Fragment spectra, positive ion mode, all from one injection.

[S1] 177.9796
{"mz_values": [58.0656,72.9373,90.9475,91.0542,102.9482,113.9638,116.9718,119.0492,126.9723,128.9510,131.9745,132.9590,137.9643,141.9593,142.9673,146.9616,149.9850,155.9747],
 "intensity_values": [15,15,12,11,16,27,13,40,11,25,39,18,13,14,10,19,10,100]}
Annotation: Reads as inorganic or metal-containing ion. RT 7.9 min.

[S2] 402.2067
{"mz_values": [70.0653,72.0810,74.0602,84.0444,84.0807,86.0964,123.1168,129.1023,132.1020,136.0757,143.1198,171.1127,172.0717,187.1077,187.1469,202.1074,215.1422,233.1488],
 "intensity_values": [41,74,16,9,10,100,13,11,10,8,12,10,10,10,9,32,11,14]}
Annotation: Small ions: 123.1168 C9H15+, 86.0964 C5H12N+, 84.0807 C5H10N+, 84.0444 C4H6NO+, 74.0602 C3H8NO+, 72.0810 C4H10N+, 70.0653 C4H8N+. RT 1.8 min.

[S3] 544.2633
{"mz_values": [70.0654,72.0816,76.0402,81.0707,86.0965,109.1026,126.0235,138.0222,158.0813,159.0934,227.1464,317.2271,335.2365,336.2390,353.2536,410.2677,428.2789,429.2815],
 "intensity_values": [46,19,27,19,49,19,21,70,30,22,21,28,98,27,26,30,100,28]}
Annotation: Small ions: 86.0965 C5H12N+, 81.0707 C6H9+, 76.0402 C2H6NO2+, 72.0816 C4H10N+, 70.0654 C4H8N+. RT 3.4 min.

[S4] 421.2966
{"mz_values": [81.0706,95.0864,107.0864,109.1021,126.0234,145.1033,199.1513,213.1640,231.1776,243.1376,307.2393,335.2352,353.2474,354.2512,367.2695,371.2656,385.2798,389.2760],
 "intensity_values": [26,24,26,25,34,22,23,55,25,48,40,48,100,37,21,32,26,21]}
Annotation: Small ions: 109.1021 C8H13+, 107.0864 C8H11+, 95.0864 C7H11+, 81.0706 C6H9+. RT 4.8 min.

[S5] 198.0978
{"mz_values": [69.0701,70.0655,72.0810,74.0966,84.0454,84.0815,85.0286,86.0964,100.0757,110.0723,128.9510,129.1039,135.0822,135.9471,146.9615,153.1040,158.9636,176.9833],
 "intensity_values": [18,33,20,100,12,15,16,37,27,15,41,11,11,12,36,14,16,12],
 "ion": ["C5H9+","","","","","","C4H5O2+","","","","","","","","","","",""]}
Annotation: Tentative composition C6H16NO6+. Another ion of the same compound would help confirm this. RT 0.9 min.

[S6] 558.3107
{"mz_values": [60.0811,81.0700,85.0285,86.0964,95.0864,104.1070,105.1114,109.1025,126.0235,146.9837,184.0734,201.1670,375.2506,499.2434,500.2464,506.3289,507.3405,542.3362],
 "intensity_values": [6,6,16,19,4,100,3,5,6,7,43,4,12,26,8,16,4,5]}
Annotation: Small ions: 104.1070 C5H14NO+, 86.0964 C5H12N+, 85.0285 C4H5O2+, 81.0700 C6H9+, 60.0811 C3H10N+. RT 4.7 min.

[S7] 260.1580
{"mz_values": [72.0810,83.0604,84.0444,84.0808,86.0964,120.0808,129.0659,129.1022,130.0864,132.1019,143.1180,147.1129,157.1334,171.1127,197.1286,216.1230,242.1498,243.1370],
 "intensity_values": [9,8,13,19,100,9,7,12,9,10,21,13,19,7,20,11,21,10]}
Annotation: Small ions: 147.1129 C6H15N2O2+, 86.0964 C5H12N+, 72.0810 C4H10N+. RT 0.6 min.

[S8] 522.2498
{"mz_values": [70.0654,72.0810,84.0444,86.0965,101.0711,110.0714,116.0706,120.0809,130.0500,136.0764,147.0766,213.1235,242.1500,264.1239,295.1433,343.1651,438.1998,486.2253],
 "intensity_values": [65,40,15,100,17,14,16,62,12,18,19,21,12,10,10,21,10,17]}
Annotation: Small ions: 147.0766 C5H11N2O3+, 136.0764 C8H10NO+, 130.0500 C5H8NO3+, 120.0809 C8H10N+, 116.0706 C5H10NO2+, 101.0711 C4H9N2O+, 86.0965 C5H12N+, 84.0444 C4H6NO+, 72.0810 C4H10N+, 70.0654 C4H8N+. RT 2.2 min.

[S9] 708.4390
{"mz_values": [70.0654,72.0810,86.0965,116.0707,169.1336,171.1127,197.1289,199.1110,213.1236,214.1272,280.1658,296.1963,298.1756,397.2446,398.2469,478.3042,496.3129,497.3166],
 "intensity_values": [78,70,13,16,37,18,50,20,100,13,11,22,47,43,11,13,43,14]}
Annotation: Small ions: 116.0707 C5H10NO2+, 86.0965 C5H12N+, 72.0810 C4H10N+, 70.0654 C4H8N+. RT 2.4 min.

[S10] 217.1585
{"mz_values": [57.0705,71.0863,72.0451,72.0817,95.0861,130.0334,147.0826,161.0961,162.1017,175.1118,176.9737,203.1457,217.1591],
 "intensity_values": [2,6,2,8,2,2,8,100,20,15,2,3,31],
 "ion": ["","C5H11+","","","","","","C11H13O+ (loss of C4H8)","","C12H15O+ (loss of C3H6)","","","precursor"]}
Annotation: Composition C15H21O+; not identified further. A better scan would help confirm this. RT 4.6 min.

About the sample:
Source: Mus musculus
Acquired on: Q-Exactive
Study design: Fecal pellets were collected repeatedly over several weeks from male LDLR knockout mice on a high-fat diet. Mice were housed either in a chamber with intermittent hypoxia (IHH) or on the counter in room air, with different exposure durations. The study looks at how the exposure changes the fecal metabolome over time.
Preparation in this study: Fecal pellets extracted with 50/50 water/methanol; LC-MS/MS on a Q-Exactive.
Dose: 8 weeks
Material: feces
Genotype: LDLR knockout
Extract: 50/50 water/methanol
Latitude and longitude as deposited: 32.84 N, 117.26 W
Setting: On counter
Cage: 4
Medium: high-fat diet
Treatment: room air control
Time: collection 12
Data set: Mouse Fecal Metabolites
Tags: Mouse, Fecal, Feces
Accession: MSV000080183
